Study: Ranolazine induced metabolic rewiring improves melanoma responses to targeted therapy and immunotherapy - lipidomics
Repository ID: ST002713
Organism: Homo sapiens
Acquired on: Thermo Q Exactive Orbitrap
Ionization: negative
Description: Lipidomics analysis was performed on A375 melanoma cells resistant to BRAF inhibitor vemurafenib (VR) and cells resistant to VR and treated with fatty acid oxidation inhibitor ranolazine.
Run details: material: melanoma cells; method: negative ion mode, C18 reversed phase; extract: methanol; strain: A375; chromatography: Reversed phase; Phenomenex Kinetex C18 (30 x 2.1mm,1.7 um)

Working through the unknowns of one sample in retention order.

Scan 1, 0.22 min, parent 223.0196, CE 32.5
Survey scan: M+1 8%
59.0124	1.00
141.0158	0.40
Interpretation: Reads as salt cluster ion (C6H9O6Na2-).

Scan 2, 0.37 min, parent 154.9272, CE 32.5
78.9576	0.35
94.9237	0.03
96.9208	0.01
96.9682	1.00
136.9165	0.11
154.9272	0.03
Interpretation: Likely inorganic or metal-containing ion.

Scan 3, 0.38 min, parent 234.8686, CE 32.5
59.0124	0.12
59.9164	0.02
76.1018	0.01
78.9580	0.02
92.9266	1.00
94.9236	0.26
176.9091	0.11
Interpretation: Likely inorganic or metal-containing ion.

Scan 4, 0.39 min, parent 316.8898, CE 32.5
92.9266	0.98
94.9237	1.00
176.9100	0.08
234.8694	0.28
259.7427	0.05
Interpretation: Likely inorganic or metal-containing ion.

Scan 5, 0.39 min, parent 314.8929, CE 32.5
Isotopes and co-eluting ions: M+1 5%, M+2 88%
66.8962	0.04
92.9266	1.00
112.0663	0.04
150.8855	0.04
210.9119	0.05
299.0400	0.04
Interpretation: Likely inorganic or metal-containing ion.

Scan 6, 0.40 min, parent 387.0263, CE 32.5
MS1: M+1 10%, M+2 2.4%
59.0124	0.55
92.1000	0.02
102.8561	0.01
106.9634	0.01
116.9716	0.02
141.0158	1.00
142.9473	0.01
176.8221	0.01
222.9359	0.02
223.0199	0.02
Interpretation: Reads as salt cluster ion (C10H15O10Na4-).

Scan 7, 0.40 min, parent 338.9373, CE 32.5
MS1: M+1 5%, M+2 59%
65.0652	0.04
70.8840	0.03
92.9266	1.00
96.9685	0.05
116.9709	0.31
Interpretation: Likely inorganic or metal-containing ion.

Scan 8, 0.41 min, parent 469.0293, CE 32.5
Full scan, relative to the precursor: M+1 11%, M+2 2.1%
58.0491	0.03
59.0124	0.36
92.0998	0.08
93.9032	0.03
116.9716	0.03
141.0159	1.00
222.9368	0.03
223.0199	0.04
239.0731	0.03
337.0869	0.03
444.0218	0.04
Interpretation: Reads as salt cluster ion (C12H18O12Na5-).

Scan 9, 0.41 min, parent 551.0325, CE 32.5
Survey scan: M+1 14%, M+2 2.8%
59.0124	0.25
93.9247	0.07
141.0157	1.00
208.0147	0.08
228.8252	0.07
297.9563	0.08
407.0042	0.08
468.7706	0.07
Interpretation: Reads as salt cluster ion (C14H21O14Na6-). This scan alone may not settle the call.

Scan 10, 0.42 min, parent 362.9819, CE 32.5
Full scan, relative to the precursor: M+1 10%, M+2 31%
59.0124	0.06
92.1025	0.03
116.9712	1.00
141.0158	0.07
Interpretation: Reads as salt cluster ion (C8H12O8ClNa4-).

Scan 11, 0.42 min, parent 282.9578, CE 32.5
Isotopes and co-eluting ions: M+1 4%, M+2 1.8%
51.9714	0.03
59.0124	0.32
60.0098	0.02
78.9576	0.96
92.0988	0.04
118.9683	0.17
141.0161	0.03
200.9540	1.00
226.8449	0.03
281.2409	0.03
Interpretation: Likely inorganic or metal-containing ion.

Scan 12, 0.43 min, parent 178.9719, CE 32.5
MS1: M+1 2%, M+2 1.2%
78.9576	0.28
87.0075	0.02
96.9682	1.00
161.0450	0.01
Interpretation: Reads as salt cluster ion (C2H5O6PNa-).

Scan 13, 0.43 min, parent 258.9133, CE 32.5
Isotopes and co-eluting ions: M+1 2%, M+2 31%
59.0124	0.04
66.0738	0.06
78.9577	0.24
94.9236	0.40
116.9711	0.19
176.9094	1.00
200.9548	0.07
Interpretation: Likely inorganic or metal-containing ion.

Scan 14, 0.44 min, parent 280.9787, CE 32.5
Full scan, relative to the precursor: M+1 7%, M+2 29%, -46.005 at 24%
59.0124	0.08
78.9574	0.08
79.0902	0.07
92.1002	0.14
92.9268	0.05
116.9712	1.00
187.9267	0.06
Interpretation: Likely inorganic or metal-containing ion.

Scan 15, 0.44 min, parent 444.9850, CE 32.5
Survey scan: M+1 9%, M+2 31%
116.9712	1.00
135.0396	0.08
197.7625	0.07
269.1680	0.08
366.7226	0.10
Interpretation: Likely inorganic or metal-containing ion.

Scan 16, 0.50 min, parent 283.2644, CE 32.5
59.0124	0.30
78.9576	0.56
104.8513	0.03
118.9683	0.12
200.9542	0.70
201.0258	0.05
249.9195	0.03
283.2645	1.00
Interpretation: Ion C18H35O2-, likely [M-H]- of C18H36O2; structure open. Some main peaks are unassigned, so the spectrum may be mixed. The spectrum may be mixed.

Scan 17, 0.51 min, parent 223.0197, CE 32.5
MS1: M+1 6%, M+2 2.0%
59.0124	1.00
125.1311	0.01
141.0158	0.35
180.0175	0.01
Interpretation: Reads as salt cluster ion (C6H9O6Na2-). This scan alone may not settle the call.

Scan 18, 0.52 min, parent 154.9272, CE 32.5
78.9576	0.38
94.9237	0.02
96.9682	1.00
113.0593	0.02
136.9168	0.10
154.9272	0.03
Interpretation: Likely inorganic or metal-containing ion.

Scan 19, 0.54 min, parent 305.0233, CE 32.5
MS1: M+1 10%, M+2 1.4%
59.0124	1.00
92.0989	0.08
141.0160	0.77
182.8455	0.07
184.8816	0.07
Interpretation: Reads as salt cluster ion (C8H12O8Na3-).

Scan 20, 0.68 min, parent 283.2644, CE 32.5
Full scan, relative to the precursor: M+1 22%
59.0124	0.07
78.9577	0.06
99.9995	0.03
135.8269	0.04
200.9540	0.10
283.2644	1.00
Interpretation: Ion formula probably C18H35O2-.

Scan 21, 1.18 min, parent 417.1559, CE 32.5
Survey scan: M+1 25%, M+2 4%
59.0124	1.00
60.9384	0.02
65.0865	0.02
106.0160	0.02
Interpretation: Ion C22H25O8-, likely [M-H]- of C22H26O8; structure open.

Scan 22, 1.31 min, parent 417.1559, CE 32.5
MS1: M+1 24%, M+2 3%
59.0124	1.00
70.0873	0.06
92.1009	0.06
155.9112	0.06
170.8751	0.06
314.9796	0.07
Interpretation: Ion C22H25O8-, likely [M-H]- of C22H26O8; structure open.

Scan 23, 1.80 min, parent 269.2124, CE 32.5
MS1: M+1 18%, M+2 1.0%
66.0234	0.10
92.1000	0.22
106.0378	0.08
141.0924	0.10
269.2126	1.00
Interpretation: Ion formula probably C16H29O3-.

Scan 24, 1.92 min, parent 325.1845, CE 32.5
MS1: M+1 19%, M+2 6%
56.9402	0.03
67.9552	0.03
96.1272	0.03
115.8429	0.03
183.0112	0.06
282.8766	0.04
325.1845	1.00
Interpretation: Ion formula C18H29O3S-; adduct and structure open. This scan alone may not settle the call.

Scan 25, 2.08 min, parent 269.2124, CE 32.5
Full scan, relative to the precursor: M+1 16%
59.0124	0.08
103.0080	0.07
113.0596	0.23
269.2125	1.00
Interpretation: Ion formula probably C16H29O3-.
